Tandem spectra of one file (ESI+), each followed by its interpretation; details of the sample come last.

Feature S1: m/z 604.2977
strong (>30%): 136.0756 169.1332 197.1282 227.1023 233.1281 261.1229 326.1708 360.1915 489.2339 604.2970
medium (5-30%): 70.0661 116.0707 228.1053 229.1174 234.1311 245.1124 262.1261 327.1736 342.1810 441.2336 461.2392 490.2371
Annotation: [M+H]+ of C29H41N5O9; probably beta-casochemotide-1, CC(C)C(NC(=O)C1CCCN1C(=O)C(N)Cc1ccc(O)cc1)C(=O)NC(CCC(=O)O)C(=O)N1CCCC1C(=O)O or a near isomer. Class: Polypeptides. tR 171 s.
Possible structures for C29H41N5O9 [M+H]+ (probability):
  beta-casochemotide-1, CC(C)C(NC(=O)C1CCCN1C(=O)C(N)Cc1ccc(O)cc1)C(=O)NC(CCC(=O)O)C(=O)N1CCCC1C(=O)O (0.74)
  something else (0.26)
Peak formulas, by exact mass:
  m/z 604.2970 C29H42N5O9+ (precursor)
  m/z 489.2339 C24H33N4O7+
  m/z 461.2392 C23H33N4O6+
  m/z 441.2336 C20H33N4O7+
  m/z 360.1915 C19H26N3O4+
  m/z 342.1810 C19H24N3O3+
  m/z 326.1708 C15H24N3O5+
  m/z 261.1229 C14H17N2O3+
  m/z 245.1124 C10H17N2O5+
  m/z 233.1281 C13H17N2O2+
  m/z 229.1174 C10H17N2O4+
  m/z 227.1023 C10H15N2O4+
  m/z 197.1282 C10H17N2O2+
  m/z 169.1332 C9H17N2O+
  m/z 136.0756 C8H10NO+
  m/z 116.0707 C5H10NO2+

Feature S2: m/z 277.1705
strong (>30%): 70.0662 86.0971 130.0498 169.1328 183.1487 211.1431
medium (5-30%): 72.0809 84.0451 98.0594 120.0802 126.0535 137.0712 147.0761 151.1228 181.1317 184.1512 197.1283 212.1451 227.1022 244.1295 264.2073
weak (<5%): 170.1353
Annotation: Fragments with one fitting formula: 72.0809 C4H10N+. tR 174 s.

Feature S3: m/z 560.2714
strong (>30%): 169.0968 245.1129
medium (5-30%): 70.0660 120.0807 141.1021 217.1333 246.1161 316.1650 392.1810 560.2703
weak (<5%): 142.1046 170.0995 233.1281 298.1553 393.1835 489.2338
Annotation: [M+H]+ of C27H37N5O8; probably CC(N)C(=O)N1CCCC1C(=O)NC(Cc1ccccc1)C(=O)N1CCCC1C(=O)NC(CCC(=O)O)C(=O)O or a near isomer. Class: Polypeptides. tR 176 s.
Possible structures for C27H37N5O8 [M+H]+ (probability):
  CC(N)C(=O)N1CCCC1C(=O)NC(Cc1ccccc1)C(=O)N1CCCC1C(=O)NC(CCC(=O)O)C(=O)O (0.78)
  something else (0.22)
Peak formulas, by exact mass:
  m/z 560.2703 C27H38N5O8+ (precursor)
  m/z 392.1810 C19H26N3O6+
  m/z 316.1650 C17H22N3O3+
  m/z 245.1129 C10H17N2O5+
  m/z 217.1333 C13H17N2O+
  m/z 169.0968 C8H13N2O2+
  m/z 141.1021 C7H13N2O+
  m/z 120.0807 C8H10N+
  m/z 70.0660 C4H8N+

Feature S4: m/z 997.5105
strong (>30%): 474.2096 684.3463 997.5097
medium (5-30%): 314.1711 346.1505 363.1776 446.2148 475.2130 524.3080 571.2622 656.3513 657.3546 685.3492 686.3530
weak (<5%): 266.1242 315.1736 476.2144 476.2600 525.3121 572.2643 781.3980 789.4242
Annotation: C46H69N12O13+; most likely C46H68N12O13 as [M+H]+. No structure assigned. tR 176 s.
Possible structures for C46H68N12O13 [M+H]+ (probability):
  CC(C)CC(NC(=O)C1CCCN1C(=O)C(CCC(N)=O)NC(=O)C(Cc1cnc[nH]1)NC(=O)C1CCCN1C(=O)C1CCC(=O)N1)C(=O)N1CCCC1C(=O)N1CCCC1C(=O)NC(C(=O)O)C(C)O (in silico) (0.08)
  CCC(C)C(NC(=O)C1CCCN1C(=O)C(CCC(N)=O)NC(=O)C(Cc1cnc[nH]1)NC(=O)C1CCCN1C(=O)C1CCC(=O)N1)C(=O)N1CCCC1C(=O)N1CCCC1C(=O)NC(C(=O)O)C(C)O (in silico) (0.03)
  something else (0.89)
Peak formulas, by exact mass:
  m/z 997.5097 C46H69N12O13+ (precursor)
  m/z 446.2148 C20H28N7O5+
  m/z 314.1711 C14H24N3O5+

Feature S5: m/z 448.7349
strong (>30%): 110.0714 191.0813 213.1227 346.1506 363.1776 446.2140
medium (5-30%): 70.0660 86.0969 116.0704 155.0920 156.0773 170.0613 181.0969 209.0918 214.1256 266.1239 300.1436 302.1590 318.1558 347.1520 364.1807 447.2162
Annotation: Fragments with one fitting formula: 116.0704 C5H10NO2+, 110.0714 C5H8N3+, 86.0969 C5H12N+. Possible markers: 110.0714 (histidine immonium). tR 177 s.

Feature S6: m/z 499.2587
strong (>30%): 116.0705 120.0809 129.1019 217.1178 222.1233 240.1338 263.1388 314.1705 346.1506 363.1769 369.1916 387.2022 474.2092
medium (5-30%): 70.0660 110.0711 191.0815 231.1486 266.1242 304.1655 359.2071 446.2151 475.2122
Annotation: Fragments with one fitting formula: 129.1019 C6H13N2O+, 120.0809 C8H10N+, 116.0705 C5H10NO2+, 110.0711 C5H8N3+. Possible markers: 120.0809 (phenylalanine immonium), 110.0711 (histidine immonium). tR 178 s.

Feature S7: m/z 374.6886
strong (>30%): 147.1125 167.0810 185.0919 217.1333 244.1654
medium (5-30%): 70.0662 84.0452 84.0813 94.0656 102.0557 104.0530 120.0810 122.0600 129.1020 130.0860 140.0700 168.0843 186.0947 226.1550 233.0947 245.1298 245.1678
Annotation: Fragments with one fitting formula: 167.0810 C8H11N2O2+, 147.1125 C6H15N2O2+, 130.0860 C6H12NO2+, 129.1020 C6H13N2O+, 122.0600 C7H8NO+, 120.0810 C8H10N+, 94.0656 C6H8N+. Possible markers: 120.0810 (phenylalanine immonium). tR 181 s.

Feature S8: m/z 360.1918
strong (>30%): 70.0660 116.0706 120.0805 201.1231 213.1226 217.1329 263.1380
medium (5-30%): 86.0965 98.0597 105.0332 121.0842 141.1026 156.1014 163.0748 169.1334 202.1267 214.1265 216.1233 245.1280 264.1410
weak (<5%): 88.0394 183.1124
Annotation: [M+H]+ of C19H25N3O4; probably Phe-Pro-Pro, NC(Cc1ccccc1)C(=O)N1CCCC1C(=O)N1CCCC1C(=O)O or a near isomer. A better scan would help confirm this. tR 181 s.
Possible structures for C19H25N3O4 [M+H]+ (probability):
  Phe-Pro-Pro, NC(Cc1ccccc1)C(=O)N1CCCC1C(=O)N1CCCC1C(=O)O (0.73)
  something else (0.27)
Peak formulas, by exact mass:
  m/z 263.1380 C14H19N2O3+ (C5H7NO lost)
  m/z 245.1280 C14H17N2O2+
  m/z 217.1329 C13H17N2O+
  m/z 216.1233 C10H18NO4+
  m/z 213.1226 C10H17N2O3+
  m/z 201.1231 C9H17N2O3+
  m/z 169.1334 C9H17N2O+
  m/z 163.0748 C10H11O2+
  m/z 156.1014 C8H14NO2+
  m/z 141.1026 C7H13N2O+
  m/z 120.0805 C8H10N+
  m/z 116.0706 C5H10NO2+
  m/z 105.0332 C7H5O+
  m/z 98.0597 C5H8NO+
  m/z 86.0965 C5H12N+
  m/z 70.0660 C4H8N+

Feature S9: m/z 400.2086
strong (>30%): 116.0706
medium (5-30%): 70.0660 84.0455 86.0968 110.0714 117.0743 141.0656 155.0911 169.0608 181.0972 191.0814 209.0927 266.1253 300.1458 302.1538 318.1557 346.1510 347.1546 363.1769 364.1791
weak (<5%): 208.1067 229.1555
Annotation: Fragments with one fitting formula: 169.0608 C7H9N2O3+, 141.0656 C6H9N2O2+, 116.0706 C5H10NO2+, 110.0714 C5H8N3+, 86.0968 C5H12N+. Possible markers: 110.0714 (histidine immonium), 86.0968 (leucine or isoleucine immonium). Tentative formulas, best first: C19H26N7O3+ 0.10. tR 183 s.

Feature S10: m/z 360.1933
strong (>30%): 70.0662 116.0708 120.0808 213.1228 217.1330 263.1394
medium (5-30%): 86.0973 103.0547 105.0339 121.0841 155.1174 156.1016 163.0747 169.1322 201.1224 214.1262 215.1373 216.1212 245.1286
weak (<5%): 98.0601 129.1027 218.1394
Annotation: [M+H]+ of C19H25N3O4; probably Phe-Pro-Pro, NC(Cc1ccccc1)C(=O)N1CCCC1C(=O)N1CCCC1C(=O)O or a near isomer. tR 183 s.
Possible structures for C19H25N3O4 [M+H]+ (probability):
  Phe-Pro-Pro, NC(Cc1ccccc1)C(=O)N1CCCC1C(=O)N1CCCC1C(=O)O (0.76)
  something else (0.24)
Peak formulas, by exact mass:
  m/z 263.1394 C14H19N2O3+ (C5H7NO lost)
  m/z 245.1286 C14H17N2O2+
  m/z 217.1330 C13H17N2O+
  m/z 213.1228 C10H17N2O3+
  m/z 201.1224 C9H17N2O3+
  m/z 163.0747 C10H11O2+
  m/z 156.1016 C8H14NO2+
  m/z 155.1174 C8H15N2O+
  m/z 120.0808 C8H10N+
  m/z 116.0708 C5H10NO2+
  m/z 105.0339 C7H5O+
  m/z 103.0547 C8H7+
  m/z 98.0601 C5H8NO+
  m/z 86.0973 C5H12N+

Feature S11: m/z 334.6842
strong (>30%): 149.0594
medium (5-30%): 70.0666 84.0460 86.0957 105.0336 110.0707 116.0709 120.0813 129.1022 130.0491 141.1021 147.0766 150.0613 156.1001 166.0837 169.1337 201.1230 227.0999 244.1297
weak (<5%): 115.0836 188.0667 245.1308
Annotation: Fragments with one fitting formula: 129.1022 C6H13N2O+, 116.0709 C5H10NO2+, 110.0707 C5H8N3+. tR 185 s.

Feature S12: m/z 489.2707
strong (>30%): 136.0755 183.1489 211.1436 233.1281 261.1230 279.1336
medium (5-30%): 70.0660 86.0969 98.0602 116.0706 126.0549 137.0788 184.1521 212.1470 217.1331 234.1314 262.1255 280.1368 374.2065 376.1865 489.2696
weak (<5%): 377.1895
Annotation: Tentatively CC(C)CC(N)C(=O)N1CCCC1C(=O)NC(Cc1ccc(O)cc1)C(=O)N1CCCC1C(=O)O or a related isomer (C25H36N4O6, [M+H]+). Class: Polypeptides. tR 187 s.
Possible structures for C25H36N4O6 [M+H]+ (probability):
  CC(C)CC(N)C(=O)N1CCCC1C(=O)NC(Cc1ccc(O)cc1)C(=O)N1CCCC1C(=O)O (0.34)
  CCC(C)C(N)C(=O)N1CCCC1C(=O)NC(Cc1ccc(O)cc1)C(=O)N1CCCC1C(=O)O (in silico) (0.06)
  something else (0.60)
Peak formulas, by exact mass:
  m/z 489.2696 C25H37N4O6+ (precursor)
  m/z 376.1865 C19H26N3O5+
  m/z 374.2065 C20H28N3O4+
  m/z 279.1336 C14H19N2O4+
  m/z 261.1230 C14H17N2O3+
  m/z 233.1281 C13H17N2O2+
  m/z 217.1331 C13H17N2O+
  m/z 211.1436 C11H19N2O2+
  m/z 183.1489 C10H19N2O+
  m/z 136.0755 C8H10NO+
  m/z 126.0549 C6H8NO2+
  m/z 116.0706 C5H10NO2+
  m/z 98.0602 C5H8NO+
  m/z 86.0969 C5H12N+
  m/z 70.0660 C4H8N+

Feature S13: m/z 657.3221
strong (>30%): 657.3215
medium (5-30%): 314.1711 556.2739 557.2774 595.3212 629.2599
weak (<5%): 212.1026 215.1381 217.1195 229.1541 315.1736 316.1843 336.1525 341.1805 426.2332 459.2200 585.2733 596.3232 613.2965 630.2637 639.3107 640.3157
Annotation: C30H46N6NaO9+; most likely C30H46N6O9 as [M+Na]+. No structure assigned. This ion alone may not settle the call. tR 188 s.
Peak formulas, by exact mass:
  m/z 657.3215 C30H46N6NaO9+ (precursor)
  m/z 639.3107 C30H44N6NaO8+ (H2O lost)
  m/z 595.3212 C29H44N6NaO6+ (CH2O3 lost)
  m/z 556.2739 C26H39N5NaO7+
  m/z 336.1525 C14H23N3NaO5+
  m/z 316.1843 C12H27N3NaO5+
  m/z 314.1711 C14H24N3O5+
  m/z 229.1541 C11H21N2O3+
  m/z 215.1381 C10H19N2O3+
  m/z 212.1026 C9H14N3O3+

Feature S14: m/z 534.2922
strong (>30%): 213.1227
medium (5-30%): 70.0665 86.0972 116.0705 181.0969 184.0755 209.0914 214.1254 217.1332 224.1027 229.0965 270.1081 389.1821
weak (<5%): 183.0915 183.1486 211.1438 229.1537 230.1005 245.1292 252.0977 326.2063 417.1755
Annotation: C26H40N5O7+; most likely C26H39N5O7 as [M+H]+. No structure assigned. Class: Polypeptides. tR 191 s.
Peak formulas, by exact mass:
  m/z 389.1821 C19H25N4O5+
  m/z 270.1081 C11H16N3O5+
  m/z 245.1292 C14H17N2O2+
  m/z 229.1537 C11H21N2O3+
  m/z 229.0965 C13H13N2O2+
  m/z 224.1027 C10H14N3O3+
  m/z 217.1332 C13H17N2O+
  m/z 213.1227 C10H17N2O3+
  m/z 211.1438 C11H19N2O2+
  m/z 209.0914 C10H13N2O3+
  m/z 184.0755 C12H10NO+
  m/z 183.1486 C10H19N2O+
  m/z 183.0915 C12H11N2+
  m/z 181.0969 C9H13N2O2+
  m/z 116.0705 C5H10NO2+
  m/z 86.0972 C5H12N+

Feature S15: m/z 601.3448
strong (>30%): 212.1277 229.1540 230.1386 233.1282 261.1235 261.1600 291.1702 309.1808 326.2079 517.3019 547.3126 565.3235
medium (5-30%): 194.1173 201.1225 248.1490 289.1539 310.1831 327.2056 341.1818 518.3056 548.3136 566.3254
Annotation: Best ion formula, uncertain: C28H49N4O10+. tR 197 s.
Peak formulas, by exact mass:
  m/z 565.3235 C28H45N4O8+ (2 H2O lost)
  m/z 547.3126 C28H43N4O7+ (3 H2O lost)
  m/z 341.1818 C15H25N4O5+
  m/z 327.2056 C20H27N2O2+
  m/z 326.2079 C16H28N3O4+
  m/z 309.1808 C16H25N2O4+
  m/z 291.1702 C16H23N2O3+
  m/z 289.1539 C16H21N2O3+
  m/z 261.1600 C15H21N2O2+
  m/z 261.1235 C14H17N2O3+
  m/z 248.1490 C11H22NO5+
  m/z 233.1282 C13H17N2O2+
  m/z 230.1386 C11H20NO4+
  m/z 229.1540 C11H21N2O3+
  m/z 212.1277 C11H18NO3+
  m/z 201.1225 C9H17N2O3+
  m/z 194.1173 C11H16NO2+

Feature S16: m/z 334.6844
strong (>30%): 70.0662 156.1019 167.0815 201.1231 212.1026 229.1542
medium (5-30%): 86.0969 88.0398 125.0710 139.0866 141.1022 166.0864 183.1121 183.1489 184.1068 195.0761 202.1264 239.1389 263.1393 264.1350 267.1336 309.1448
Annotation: Fragments with one fitting formula: 125.0710 C6H9N2O+, 88.0398 C3H6NO2+, 86.0969 C5H12N+. Possible markers: 86.0969 (leucine or isoleucine immonium). tR 198 s.

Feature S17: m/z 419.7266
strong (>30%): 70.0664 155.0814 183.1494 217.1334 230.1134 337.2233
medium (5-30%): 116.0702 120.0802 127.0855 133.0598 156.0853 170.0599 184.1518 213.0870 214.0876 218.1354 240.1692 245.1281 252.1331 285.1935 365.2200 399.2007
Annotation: Fragments with one fitting formula: 155.0814 C7H11N2O2+, 116.0702 C5H10NO2+. tR 208 s.

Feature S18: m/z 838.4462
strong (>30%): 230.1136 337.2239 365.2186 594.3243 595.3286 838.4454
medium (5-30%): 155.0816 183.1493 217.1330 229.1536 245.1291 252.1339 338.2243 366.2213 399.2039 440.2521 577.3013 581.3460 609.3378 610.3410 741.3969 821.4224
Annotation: Tentatively CCC(C)C(NC(=O)C1CCCN1C(=O)CNC(=O)C1CCCN1C(=O)C(Cc1ccccc1)NC(=O)C1CCCN1)C(=O)N1CCCC1C(=O)NC(CC(N)=O)C(=O)O or a related isomer (C41H59N9O10, [M+H]+). Class: Peptidomimetics. tR 209 s.
Possible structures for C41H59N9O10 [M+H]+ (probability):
  CCC(C)C(NC(=O)C1CCCN1C(=O)CNC(=O)C1CCCN1C(=O)C(Cc1ccccc1)NC(=O)C1CCCN1)C(=O)N1CCCC1C(=O)NC(CC(N)=O)C(=O)O (0.52)
  CC(C)CC(NC(=O)C1CCCN1C(=O)CNC(=O)C1CCCN1C(=O)C(Cc1ccccc1)NC(=O)C1CCCN1)C(=O)N1CCCC1C(=O)NC(CC(N)=O)C(=O)O (in silico) (0.05)
  something else (0.43)
Peak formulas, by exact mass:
  m/z 838.4454 C41H60N9O10+ (precursor)
  m/z 594.3243 C27H44N7O8+
  m/z 440.2521 C21H30N9O2+
  m/z 337.2239 C17H29N4O3+
  m/z 252.1339 C12H18N3O3+
  m/z 245.1291 C14H17N2O2+
  m/z 230.1136 C9H16N3O4+
  m/z 217.1330 C13H17N2O+
  m/z 183.1493 C10H19N2O+
  m/z 155.0816 C7H11N2O2+

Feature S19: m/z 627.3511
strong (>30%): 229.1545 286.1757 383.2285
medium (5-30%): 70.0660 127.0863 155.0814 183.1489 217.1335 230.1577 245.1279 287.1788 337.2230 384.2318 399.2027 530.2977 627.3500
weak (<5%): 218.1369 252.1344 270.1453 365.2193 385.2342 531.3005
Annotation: [M+H]+ of C32H46N6O7; probably Isoleucine, L-prolyl-phenylalanyl-prolylglycyl-prolyl-, CCC(C)C(NC(=O)C1CCCN1C(=O)CNC(=O)C1CCCN1C(=O)C(Cc1ccccc1)NC(=O)C1CCCN1)C(=O)O or a near isomer. tR 213 s.
Possible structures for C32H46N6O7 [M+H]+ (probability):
  Isoleucine, L-prolyl-phenylalanyl-prolylglycyl-prolyl-, CCC(C)C(NC(=O)C1CCCN1C(=O)CNC(=O)C1CCCN1C(=O)C(Cc1ccccc1)NC(=O)C1CCCN1)C(=O)O (0.71)
  CC(C)CC(NC(=O)C1CCCN1C(=O)CNC(=O)C1CCCN1C(=O)C(Cc1ccccc1)NC(=O)C1CCCN1)C(=O)O (in silico) (0.03)
  something else (0.26)
Peak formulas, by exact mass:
  m/z 627.3500 C32H47N6O7+ (precursor)
  m/z 530.2977 C27H40N5O6+ (C5H7NO lost)
  m/z 399.2027 C21H27N4O4+
  m/z 383.2285 C18H31N4O5+
  m/z 286.1757 C13H24N3O4+
  m/z 270.1453 C12H20N3O4+
  m/z 252.1344 C12H18N3O3+
  m/z 245.1279 C14H17N2O2+
  m/z 229.1545 C11H21N2O3+
  m/z 217.1335 C13H17N2O+
  m/z 183.1489 C10H19N2O+
  m/z 155.0814 C7H11N2O2+
  m/z 127.0863 C6H11N2O+
  m/z 70.0660 C4H8N+

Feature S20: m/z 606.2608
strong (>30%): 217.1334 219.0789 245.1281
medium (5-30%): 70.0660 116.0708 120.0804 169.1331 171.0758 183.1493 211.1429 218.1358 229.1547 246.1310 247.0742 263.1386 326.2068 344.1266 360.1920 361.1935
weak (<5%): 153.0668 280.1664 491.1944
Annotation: C28H40N5O8S+; most likely C28H39N5O8S as [M+H]+. No structure assigned. tR 213 s.
Possible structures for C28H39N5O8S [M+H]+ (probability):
  CSCCC(NC(=O)C(N)CC(=O)O)C(=O)N1CCCC1C(=O)NC(Cc1ccccc1)C(=O)N1CCCC1C(=O)O (in silico) (0.19)
  CSCCC(N)C(=O)NC(CC(=O)O)C(=O)N1CCCC1C(=O)NC(Cc1ccccc1)C(=O)N1CCCC1C(=O)O (in silico) (0.03)
  something else (0.78)
Peak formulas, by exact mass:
  m/z 491.1944 C23H31N4O6S+
  m/z 344.1266 C14H22N3O5S+
  m/z 326.2068 C16H28N3O4+
  m/z 280.1664 C14H22N3O3+
  m/z 263.1386 C14H19N2O3+
  m/z 247.0742 C9H15N2O4S+
  m/z 245.1281 C14H17N2O2+
  m/z 229.1547 C11H21N2O3+
  m/z 217.1334 C13H17N2O+
  m/z 183.1493 C10H19N2O+
  m/z 171.0758 C7H11N2O3+
  m/z 169.1331 C9H17N2O+
  m/z 153.0668 C7H9N2O2+
  m/z 120.0804 C8H10N+
  m/z 116.0708 C5H10NO2+
  m/z 70.0660 C4H8N+

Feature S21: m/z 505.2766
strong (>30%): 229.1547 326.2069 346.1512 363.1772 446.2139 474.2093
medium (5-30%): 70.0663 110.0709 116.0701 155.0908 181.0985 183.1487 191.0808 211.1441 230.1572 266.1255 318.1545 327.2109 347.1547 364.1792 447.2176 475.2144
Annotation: Fragments with one fitting formula: 116.0701 C5H10NO2+, 110.0709 C5H8N3+. Possible markers: 110.0709 (histidine immonium). tR 214 s.

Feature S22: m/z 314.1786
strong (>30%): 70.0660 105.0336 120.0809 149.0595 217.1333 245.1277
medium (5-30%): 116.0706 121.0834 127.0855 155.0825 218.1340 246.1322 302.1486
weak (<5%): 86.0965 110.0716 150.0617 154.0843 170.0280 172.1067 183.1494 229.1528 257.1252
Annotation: Fragments with one fitting formula: 120.0809 C8H10N+, 116.0706 C5H10NO2+. Possible markers: 120.0809 (phenylalanine immonium). tR 216 s.

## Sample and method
Species: Homo sapiens
Acquired on: maXis
Method: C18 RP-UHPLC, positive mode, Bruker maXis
Clinical group: preterm infant
Material: milk feed
Project: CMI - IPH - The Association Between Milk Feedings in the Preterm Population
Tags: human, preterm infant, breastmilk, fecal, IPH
